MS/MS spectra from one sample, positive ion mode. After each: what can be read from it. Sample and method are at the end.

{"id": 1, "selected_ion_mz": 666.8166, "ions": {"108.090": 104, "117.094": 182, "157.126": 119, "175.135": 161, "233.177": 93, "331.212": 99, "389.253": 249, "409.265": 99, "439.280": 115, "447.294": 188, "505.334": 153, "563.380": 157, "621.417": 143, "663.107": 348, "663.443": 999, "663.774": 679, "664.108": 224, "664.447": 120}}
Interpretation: Reads as inorganic or metal-containing ion. A better scan would help confirm this. Eluted at 10.1 min.

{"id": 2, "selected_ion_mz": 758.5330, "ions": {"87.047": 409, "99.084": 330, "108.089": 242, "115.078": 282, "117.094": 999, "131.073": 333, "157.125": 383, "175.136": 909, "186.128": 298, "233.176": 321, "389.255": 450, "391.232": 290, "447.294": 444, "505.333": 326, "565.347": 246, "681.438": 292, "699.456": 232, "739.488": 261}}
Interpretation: Losses from the precursor: C3H9N to 699.456. Low-mass fragments fit 157.125 C9H17O2+. Formula: undetermined. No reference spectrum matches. Eluted at 8.6 min.

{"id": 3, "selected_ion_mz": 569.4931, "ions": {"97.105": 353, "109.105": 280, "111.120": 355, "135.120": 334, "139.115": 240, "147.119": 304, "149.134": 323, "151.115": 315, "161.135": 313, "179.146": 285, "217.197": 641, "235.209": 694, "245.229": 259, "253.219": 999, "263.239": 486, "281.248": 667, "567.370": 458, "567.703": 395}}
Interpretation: Low-mass fragments fit 149.134 C11H17+. Formula: undetermined. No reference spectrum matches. Eluted at 8.4 min.

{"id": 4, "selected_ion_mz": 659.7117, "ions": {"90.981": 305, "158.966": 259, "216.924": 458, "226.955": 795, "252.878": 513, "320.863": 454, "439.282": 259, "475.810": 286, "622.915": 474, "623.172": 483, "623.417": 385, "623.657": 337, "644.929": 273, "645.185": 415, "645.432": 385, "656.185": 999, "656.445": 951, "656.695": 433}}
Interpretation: Reads as inorganic or metal-containing ion. A better scan would help confirm this. Eluted at 12.2 min.

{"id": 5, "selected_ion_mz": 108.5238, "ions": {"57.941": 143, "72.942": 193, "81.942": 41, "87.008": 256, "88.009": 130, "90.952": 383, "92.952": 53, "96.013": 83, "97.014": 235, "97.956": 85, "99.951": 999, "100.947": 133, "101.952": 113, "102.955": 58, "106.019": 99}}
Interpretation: Reads as inorganic or metal-containing ion. Eluted at 12.4 min.

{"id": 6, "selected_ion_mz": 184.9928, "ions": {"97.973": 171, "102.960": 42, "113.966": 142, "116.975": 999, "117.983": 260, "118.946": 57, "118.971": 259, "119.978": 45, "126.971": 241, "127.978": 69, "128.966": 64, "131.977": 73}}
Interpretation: Reads as inorganic or metal-containing ion. Eluted at 12.4 min.

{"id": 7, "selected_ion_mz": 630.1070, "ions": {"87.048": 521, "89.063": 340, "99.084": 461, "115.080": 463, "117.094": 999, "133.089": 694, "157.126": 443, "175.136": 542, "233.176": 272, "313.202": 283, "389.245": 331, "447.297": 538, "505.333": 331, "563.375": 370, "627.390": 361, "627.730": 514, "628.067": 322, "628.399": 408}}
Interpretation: Reads as siloxane background ion. A better scan would help confirm this. Eluted at 9.0 min.

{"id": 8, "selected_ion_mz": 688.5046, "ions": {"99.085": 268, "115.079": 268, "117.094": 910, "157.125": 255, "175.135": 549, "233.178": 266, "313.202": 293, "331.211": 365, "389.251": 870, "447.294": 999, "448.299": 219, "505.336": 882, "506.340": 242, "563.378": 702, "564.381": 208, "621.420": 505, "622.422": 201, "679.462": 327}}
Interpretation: Ion formula probably C37H70NO10+. This spectrum alone may not be enough to confirm it. Eluted at 9.0 min.

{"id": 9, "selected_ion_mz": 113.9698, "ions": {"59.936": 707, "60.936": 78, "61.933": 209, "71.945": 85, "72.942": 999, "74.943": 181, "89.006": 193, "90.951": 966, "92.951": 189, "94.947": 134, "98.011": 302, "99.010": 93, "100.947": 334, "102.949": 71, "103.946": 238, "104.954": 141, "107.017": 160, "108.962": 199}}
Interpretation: Reads as inorganic or metal-containing ion. Eluted at 12.4 min.

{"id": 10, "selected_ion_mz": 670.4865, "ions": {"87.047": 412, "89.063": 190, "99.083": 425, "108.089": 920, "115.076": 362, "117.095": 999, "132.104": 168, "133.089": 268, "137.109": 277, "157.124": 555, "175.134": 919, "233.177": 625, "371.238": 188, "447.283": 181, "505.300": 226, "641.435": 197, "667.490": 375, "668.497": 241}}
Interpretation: Low-mass fragments fit 137.109 C8H13N2+, 132.104 C6H14NO2+. Formula: undetermined. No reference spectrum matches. Eluted at 8.4 min.

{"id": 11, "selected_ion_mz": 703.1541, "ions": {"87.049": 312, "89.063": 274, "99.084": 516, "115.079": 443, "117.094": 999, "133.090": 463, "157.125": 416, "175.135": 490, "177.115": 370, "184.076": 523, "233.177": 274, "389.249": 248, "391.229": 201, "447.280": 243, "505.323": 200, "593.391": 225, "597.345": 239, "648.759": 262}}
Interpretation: Reads as siloxane background ion. A better scan would help confirm this. Eluted at 9.5 min.

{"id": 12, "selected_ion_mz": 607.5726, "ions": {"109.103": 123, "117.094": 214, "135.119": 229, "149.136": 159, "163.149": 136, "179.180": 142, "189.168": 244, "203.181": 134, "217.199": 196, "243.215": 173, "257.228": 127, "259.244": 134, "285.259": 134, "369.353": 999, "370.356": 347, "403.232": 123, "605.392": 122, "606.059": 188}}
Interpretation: Low-mass fragments fit 163.149 C12H19+, 135.119 C10H15+. Formula: undetermined. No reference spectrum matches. Eluted at 8.5 min.

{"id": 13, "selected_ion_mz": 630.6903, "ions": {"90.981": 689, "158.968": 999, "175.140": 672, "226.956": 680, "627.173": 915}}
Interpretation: Reads as inorganic or metal-containing ion. A better scan would help confirm this. Eluted at 11.5 min.

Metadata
Organism: Mus musculus
Instrument: impact
Health: healthy
Material: feces
Infection phase: post
Method: LC-MS C18 positive ESI, maXis Impact
Time: day 35 post-infection
Latitude and longitude as deposited: 32.84 N, 117.26 W
Extract: 50% methanol
Treatment: uninfected control
